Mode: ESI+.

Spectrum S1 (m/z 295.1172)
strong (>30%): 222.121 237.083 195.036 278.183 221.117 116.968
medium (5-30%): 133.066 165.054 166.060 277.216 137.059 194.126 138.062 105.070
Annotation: Losses from the precursor: C2H2O3 to 221.117, C6H10O5 to 133.066. Low-mass fragments fit 105.070 C8H9+. Retention 0.8 min.

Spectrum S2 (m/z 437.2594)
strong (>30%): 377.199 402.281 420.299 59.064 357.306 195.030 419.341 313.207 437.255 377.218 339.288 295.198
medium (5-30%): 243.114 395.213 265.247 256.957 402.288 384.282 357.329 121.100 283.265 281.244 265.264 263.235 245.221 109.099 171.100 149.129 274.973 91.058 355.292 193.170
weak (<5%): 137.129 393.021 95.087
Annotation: Losses from the precursor: C3H6 to 395.213, SO3 to 357.306. Retention 2.4 min.

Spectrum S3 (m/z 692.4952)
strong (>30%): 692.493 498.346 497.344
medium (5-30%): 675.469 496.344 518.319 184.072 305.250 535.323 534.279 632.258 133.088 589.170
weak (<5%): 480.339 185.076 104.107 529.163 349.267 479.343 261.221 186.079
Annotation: Losses from the precursor: NH3 to 675.469. Low-mass fragments fit 104.107 C5H14NO+. Retention 1.7 min.

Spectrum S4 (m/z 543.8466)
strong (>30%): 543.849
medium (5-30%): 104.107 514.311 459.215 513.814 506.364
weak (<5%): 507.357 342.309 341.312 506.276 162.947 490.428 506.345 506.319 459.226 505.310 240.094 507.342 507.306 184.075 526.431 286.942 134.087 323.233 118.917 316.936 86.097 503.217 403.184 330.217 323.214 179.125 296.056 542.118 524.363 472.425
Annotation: Low-mass fragments fit 104.107 C5H14NO+, 86.097 C5H12N+. Retention 2.5 min.

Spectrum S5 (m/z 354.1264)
strong (>30%): 354.127 [precursor]
medium (5-30%): 253.080 [C15H13N2S+ (loss of C4H7NO2)] 210.038 [C13H8NS+ (loss of C6H12N2O2)] 221.107 [C15H13N2+ (loss of C4H7NO2S)] 247.123 [C17H15N2+ (loss of C2H5NO2S)] 279.092
weak (<5%): 209.026 183.027 [C12H7S+ (loss of C7H13N3O2)] 266.034 271.962 165.050 177.053 251.011 306.166 288.152 [C19H18N3+ (loss of H2O2S)] 310.128 227.077 115.057 [C6H11S+] 294.929
Annotation: Ion C19H20N3O2S+, likely [M+H]+ of C19H19N3O2S; structure open. Retention 0.5 min.
Possible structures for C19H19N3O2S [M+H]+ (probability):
  O=C(O)CN1CCN(C2=Nc3ccccc3Sc3ccccc32)CC1 (in silico), p=0.15
  CC(=O)ON1CCN(C2=Nc3ccccc3Sc3ccccc32)CC1 (in silico), p=0.05
  none of these, p=0.80

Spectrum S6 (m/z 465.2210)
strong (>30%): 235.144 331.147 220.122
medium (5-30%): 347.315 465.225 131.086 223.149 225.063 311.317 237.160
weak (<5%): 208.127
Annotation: Low-mass fragments fit 131.086 C10H11+. Retention 2.5 min.

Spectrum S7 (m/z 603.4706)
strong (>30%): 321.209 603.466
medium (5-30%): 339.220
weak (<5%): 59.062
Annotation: Candidate ion formulas, none certain: C36H63N2O5+ 0.41. Retention 2.6 min.

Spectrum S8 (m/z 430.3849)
strong (>30%): 430.389 [precursor] 311.294 [C20H39O2+ (loss of C5H13NO2)]
medium (5-30%): 296.199 370.233
weak (<5%): 413.310 59.062 395.353 [C25H47O3+ (loss of H2O + NH3)] 369.243 295.197
Annotation: Ion formula probably C25H52NO4+. A better scan would help confirm this. Retention 3.0 min.

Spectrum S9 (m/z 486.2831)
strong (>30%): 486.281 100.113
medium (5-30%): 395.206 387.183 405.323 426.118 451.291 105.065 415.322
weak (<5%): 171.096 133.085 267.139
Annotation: Low-mass fragments fit 105.065 C3H9N2O2+, 100.113 C6H14N+. Retention 0.6 min.

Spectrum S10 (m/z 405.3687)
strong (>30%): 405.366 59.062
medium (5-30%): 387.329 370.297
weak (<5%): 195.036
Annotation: Ion formula C22H49N2O4+; adduct and structure open. This ion alone may not settle the call. Retention 2.8 min.

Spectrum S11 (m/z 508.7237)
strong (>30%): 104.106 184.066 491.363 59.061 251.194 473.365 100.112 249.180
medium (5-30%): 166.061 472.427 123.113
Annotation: Low-mass fragments fit 100.112 C6H14N+, 59.061 C2H7N2+. Retention 2.1 min.

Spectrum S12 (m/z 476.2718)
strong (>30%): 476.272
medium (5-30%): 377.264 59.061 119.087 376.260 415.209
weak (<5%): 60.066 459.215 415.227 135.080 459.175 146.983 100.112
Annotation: Low-mass fragments fit 119.087 C9H11+, 59.061 C2H7N2+. Retention 0.6 min.

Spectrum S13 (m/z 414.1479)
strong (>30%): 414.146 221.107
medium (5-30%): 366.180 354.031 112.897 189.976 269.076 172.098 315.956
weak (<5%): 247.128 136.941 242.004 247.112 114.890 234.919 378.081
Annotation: Candidate ion formulas, none certain: C21H24N3O4S+ 0.28. Retention 0.4 min.

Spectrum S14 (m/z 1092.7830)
strong (>30%): 762.502 [C36H78NO11P2+] 700.509 699.505
medium (5-30%): 432.224 1092.792 [precursor]
weak (<5%): 1030.785
Annotation: Tentatively the lipid LPC 19:0 (C27H56NO7P, [2M+NH4]+). This ion alone may not settle the call. Retention 2.9 min.

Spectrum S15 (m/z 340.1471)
strong (>30%): 340.147 [precursor] 253.079 [C15H13N2S+ (loss of C4H9NO)] 221.107 [C15H13N2+ (loss of C4H9NOS)]
medium (5-30%): 279.096 [C17H15N2S+ (loss of C2H7NO)] 210.035 247.121
Annotation: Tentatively Quetiapine Hydroxy Impurity, OCCN1CCN(C2=Nc3ccccc3Sc3ccccc32)CC1 (C19H21N3OS, [M+H]+). Likely class: Benzothiazepines. Retention 0.6 min.
Possible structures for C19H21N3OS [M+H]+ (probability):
  Quetiapine Hydroxy Impurity, OCCN1CCN(C2=Nc3ccccc3Sc3ccccc32)CC1, p=0.69
  [CH2-][S+]1C2=C(C=C=C2)C(N2CCN(CCO)CC2)=Nc2ccccc21 (in silico), p=0.03
  none of these, p=0.28

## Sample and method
Sample origin: Homo sapiens
Sample metadata: method: positive mode QTOF; clinical group: bipolar disorder (type I); material: fasted plasma
Data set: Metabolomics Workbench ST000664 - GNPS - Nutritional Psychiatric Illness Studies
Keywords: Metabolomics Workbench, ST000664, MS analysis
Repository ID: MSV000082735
